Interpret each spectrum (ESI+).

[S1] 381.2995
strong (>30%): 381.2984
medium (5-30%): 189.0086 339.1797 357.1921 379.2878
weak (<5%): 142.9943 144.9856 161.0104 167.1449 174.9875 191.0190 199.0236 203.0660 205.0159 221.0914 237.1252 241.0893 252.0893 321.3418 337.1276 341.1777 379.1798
Best ion formula, uncertain: C23H41O4+. A better scan would help confirm this. Observed at 454 s.

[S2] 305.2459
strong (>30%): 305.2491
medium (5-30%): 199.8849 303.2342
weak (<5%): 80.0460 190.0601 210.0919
Best ion formula, uncertain: C20H33O2+. A better scan would help confirm this. Observed at 455 s.

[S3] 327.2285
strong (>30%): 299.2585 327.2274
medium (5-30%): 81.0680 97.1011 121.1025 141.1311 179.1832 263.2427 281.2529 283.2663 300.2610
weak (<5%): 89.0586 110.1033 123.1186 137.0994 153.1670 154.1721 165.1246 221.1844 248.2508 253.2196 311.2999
Best ion formula, uncertain: C20H32NaO2+. Another ion of the same compound would help confirm this. Observed at 455 s.

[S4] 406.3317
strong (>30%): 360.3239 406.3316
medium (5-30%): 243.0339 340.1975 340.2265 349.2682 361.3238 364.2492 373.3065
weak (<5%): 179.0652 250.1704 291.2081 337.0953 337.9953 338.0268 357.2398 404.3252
Best ion formula, uncertain: C25H44NO3+. Observed at 456 s.

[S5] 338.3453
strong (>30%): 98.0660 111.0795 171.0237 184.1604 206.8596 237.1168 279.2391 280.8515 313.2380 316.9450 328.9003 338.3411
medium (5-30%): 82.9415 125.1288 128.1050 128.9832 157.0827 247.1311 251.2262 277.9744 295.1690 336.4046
Best ion formula, uncertain: C22H44NO+. A better scan would help confirm this. Observed at 457 s.

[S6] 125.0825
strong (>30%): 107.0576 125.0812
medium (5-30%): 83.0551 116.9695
Best ion formula, uncertain: C5H9N4+. A better scan would help confirm this. Observed at 458 s.

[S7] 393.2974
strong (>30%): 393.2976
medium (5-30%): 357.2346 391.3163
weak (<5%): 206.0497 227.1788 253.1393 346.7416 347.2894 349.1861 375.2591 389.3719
Best ion formula, uncertain: C24H41O4+. A better scan would help confirm this. Observed at 460 s.

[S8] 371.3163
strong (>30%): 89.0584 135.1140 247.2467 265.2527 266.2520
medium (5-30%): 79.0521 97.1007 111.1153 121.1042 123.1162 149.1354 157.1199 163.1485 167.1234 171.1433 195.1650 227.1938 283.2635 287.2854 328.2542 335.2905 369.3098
Best ion formula, uncertain: C22H43O4+. Some main peaks are unassigned, so the spectrum may be mixed. Observed at 460 s.

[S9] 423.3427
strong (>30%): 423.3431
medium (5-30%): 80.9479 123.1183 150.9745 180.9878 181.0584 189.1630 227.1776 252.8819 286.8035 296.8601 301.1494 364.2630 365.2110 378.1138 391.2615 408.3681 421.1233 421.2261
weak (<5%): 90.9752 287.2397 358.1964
Best ion formula, uncertain: C24H48NaO4+. Another ion of the same compound would help confirm this. Observed at 462 s.

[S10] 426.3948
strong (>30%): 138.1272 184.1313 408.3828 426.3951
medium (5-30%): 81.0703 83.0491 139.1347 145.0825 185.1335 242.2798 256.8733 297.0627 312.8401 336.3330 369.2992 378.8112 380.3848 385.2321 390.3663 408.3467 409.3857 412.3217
The ion is C26H52NO3+. A better scan would help confirm this. Confidence 0.93. Observed at 464 s.
Assigned peaks: m/z 81.0703 C6H9+; m/z 83.0491 C5H7O+; m/z 138.1272 C9H16N+; m/z 408.3828 C26H50NO2+ (loss of H2O); m/z 426.3951 C26H52NO3+ (precursor)

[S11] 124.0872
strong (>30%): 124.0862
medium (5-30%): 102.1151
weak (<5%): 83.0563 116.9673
The ion is C6H10N3+. A better scan would help confirm this. Observed at 468 s.

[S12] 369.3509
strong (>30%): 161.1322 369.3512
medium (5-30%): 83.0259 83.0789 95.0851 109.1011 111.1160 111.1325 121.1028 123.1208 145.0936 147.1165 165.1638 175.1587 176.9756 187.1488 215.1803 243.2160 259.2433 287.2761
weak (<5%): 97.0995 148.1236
The ion is C27H45+. Observed at 469 s.

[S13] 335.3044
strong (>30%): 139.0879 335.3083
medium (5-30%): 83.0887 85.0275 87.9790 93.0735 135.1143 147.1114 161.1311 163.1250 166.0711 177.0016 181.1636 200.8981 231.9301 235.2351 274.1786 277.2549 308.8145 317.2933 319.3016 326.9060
Best ion formula, uncertain: C21H39N2O+. A better scan would help confirm this. Observed at 470 s.

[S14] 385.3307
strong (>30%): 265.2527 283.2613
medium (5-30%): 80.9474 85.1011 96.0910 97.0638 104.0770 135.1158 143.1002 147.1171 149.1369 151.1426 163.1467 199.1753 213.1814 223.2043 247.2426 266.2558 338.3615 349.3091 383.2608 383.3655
Best ion formula, uncertain: C23H45O4+. Confidence 0.56. Observed at 475 s.
Assigned peaks: m/z 85.1011 C6H13+; m/z 97.0638 C6H9O+; m/z 135.1158 C10H15+; m/z 147.1171 C11H15+; m/z 163.1467 C12H19+; m/z 223.2043 C15H27O+; m/z 265.2527 C18H33O+; m/z 283.2613 C18H35O2+; m/z 349.3091 C23H41O2+ (loss of 2 H2O)

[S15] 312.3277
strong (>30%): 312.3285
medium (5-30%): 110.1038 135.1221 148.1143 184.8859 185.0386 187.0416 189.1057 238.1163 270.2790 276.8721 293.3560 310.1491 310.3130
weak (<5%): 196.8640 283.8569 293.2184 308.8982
Best ion formula, uncertain: C20H42NO+. A better scan would help confirm this. Observed at 477 s.

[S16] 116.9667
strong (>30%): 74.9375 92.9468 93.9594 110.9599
Likely inorganic or metal-containing ion. A better scan would help confirm this. Confidence 0.74. Observed at 478 s.

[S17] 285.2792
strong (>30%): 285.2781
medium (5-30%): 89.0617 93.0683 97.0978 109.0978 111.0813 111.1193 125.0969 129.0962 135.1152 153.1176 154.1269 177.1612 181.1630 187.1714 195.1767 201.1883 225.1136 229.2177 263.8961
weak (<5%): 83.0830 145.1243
C18H37O2+; most likely C18H36O2 as [M+H]+. No structure assigned. Observed at 482 s.

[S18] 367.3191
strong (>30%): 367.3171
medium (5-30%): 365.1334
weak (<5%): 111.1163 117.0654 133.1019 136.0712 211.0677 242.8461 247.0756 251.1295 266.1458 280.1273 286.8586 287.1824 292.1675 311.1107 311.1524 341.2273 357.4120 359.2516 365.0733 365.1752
Fragments with one fitting formula: 133.1019 C10H13+, 111.1163 C8H15+. Observed at 483 s.

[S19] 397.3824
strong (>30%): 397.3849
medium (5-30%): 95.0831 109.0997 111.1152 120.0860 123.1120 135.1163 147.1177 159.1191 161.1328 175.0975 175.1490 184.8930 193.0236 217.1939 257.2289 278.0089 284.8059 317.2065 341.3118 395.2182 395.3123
Best ion formula, uncertain: C29H49+. Observed at 492 s.

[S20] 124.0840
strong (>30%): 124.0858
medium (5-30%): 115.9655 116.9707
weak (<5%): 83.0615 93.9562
Best ion formula, uncertain: C4H11N3Na+. A better scan would help confirm this. Observed at 493 s.

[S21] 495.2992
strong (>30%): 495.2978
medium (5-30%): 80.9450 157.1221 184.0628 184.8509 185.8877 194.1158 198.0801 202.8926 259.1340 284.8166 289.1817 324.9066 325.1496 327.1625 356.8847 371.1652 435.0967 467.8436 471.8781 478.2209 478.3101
Best ion formula, uncertain: C29H45NaO3P+. Another ion of the same compound would help confirm this. Observed at 493 s.

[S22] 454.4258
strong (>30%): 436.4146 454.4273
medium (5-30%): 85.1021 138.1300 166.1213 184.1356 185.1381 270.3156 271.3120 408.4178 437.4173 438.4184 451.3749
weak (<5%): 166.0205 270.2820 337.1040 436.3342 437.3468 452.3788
The ion is C28H56NO3+. A better scan would help confirm this. Confidence 0.95. Observed at 494 s.
Assigned peaks: m/z 85.1021 C6H13+; m/z 166.1213 C10H16NO+; m/z 270.3156 C18H40N+; m/z 408.4178 C27H54NO+ (loss of CH2O2); m/z 436.4146 C28H54NO2+ (loss of H2O); m/z 454.4273 C28H56NO3+ (precursor)

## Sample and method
Sample origin: Homo sapiens
Mass spectrometer: impact
Run details: clinical group: healthy; time: day 2; material: feces; method: C18 reverse phase, ESI positive, Maxis Impact HD; extract: ethanol-water (9:1)
Dataset: Malawi Legume Study
